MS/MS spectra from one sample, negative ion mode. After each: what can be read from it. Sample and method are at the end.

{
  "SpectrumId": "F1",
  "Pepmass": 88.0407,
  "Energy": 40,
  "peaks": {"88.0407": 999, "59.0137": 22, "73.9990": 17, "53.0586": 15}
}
Ion formula probably C3H6NO2-. Observed at 7.0 min.

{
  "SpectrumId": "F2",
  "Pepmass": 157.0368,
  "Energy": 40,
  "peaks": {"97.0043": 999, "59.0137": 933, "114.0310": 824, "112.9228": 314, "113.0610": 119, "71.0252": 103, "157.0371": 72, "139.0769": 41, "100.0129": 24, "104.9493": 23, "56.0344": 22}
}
[M-H]- of C4H6N4O3, probably Allantoin, NC(=O)NC1N=C(O)N=C1O. Estimated probability 0.80. Observed at 7.1 min.
Annotated peaks: 157.0371: precursor | 114.0310: C3H4N3O2- loss of HNCO | 97.0043: C3HN2O2- loss of CH4N2O | 71.0252: C2H3N2O- loss of C2H2N2O2 | 59.0137: C2H3O2- loss of C2H2N4O
Structure candidates for C4H6N4O3 [M-H]-, most likely first: Allantoin, NC(=O)NC1N=C(O)N=C1O 0.80 | (5-hydroxy-2-oxo-1H-imidazol-3-yl)urea, NC(=O)Nn1cc(O)[nH]c1=O 0.03 | other 0.17

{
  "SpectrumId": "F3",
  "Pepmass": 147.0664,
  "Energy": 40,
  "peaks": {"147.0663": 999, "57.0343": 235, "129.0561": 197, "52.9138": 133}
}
Ion C6H11O4-, likely [M-H]- of C6H12O4; structure open. Estimated probability 0.78. The spectrum may be mixed. Observed at 7.1 min.
Annotated peaks: 147.0663: precursor | 129.0561: C6H9O3- loss of H2O | 57.0343: C3H5O- loss of C3H6O3
Structure candidates for C6H12O4 [M-H]-, most likely first: Mevalonate, CC(O)(CCO)CC(=O)O 0.41 | 1,3,5-trihydroxy-4-methylpentan-2-one, CC(CO)C(O)C(=O)CO (in silico) 0.05 | other 0.54

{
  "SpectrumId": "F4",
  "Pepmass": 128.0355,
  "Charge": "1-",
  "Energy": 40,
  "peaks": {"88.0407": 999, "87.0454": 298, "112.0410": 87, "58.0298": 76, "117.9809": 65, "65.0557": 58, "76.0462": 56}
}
Ion formula probably C5H6NO3-. Estimated probability 0.51. Observed at 7.2 min.
Annotated peaks: 58.0298: C2H4NO- loss of C3H2O2

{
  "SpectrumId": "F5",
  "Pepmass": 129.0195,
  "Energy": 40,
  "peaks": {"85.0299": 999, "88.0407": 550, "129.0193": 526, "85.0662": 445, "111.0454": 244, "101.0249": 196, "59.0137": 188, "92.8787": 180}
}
Composition C5H5O4-; not identified further. A better scan would help confirm this. The spectrum may be mixed. Observed at 7.3 min.

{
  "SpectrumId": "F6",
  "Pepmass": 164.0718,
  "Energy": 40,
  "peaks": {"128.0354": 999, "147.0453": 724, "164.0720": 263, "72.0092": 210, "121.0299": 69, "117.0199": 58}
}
[M-H]- of C9H11NO2; best candidate, uncertain: Phenylalanine, NC(Cc1ccccc1)C(=O)O. The spectrum may be mixed. Observed at 7.3 min.

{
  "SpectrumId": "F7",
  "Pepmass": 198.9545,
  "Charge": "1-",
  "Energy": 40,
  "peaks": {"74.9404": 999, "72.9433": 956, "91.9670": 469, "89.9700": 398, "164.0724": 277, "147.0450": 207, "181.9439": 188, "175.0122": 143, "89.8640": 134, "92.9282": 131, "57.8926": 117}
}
Reads as inorganic or metal-containing ion. Estimated probability 0.80. Observed at 7.3 min.

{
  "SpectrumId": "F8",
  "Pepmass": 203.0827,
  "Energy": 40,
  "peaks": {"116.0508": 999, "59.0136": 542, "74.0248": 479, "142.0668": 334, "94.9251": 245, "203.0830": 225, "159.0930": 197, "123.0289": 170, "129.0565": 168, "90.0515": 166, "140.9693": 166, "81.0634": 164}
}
Ion C11H11N2O2-, likely [M-H]- of C11H12N2O2; structure open. A better scan would help confirm this. Estimated probability 0.83. The spectrum may be mixed. Observed at 7.5 min.
Annotated peaks: 203.0830: precursor | 159.0930: C10H11N2- loss of CO2 | 142.0668: C10H8N- loss of CH3NO2 | 116.0508: C8H6N- loss of C3H5NO2 | 74.0248: C2H4NO2- | 59.0136: C2H3O2-
Structure candidates for C11H12N2O2 [M-H]-, most likely first: Tryptophan, NC(Cc1c[nH]c2ccccc12)C(=O)O 0.27 | other 0.73

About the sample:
Organism: Mus musculus
Acquired on: Thermo Q Exactive Plus Orbitrap
Genotype: ApoE knockout
Material: bone marrow-derived macrophages
Treatment: untreated
Run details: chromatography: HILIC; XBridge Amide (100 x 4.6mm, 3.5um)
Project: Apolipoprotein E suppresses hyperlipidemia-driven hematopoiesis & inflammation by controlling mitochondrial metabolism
